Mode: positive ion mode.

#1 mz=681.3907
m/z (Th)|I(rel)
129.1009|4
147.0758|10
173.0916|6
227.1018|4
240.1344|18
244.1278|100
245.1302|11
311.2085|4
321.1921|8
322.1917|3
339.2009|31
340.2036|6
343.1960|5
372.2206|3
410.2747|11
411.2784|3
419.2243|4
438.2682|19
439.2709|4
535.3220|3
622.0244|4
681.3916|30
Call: By mass alone: 173.0916 C7H13N2O3+, 147.0758 C5H11N2O3+. Formula: undetermined. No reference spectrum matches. RT = 2.9 min

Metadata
Source given for the study: food fermentation metagenome
Mass spectrometer: maXis
Preparation in this study: Standard ethanol extraction; C18 reversed-phase UHPLC on a Bruker maXis Impact, positive polarity LC-MS/MS.
Food category: Cheese_goat_semi_hard_or_soft
Material: natural cheese
Extract: ethanol
Method: C18 RP-UHPLC, positive, maXis Impact
Data set: GFOP - Food - Plate7 cheese
Accession: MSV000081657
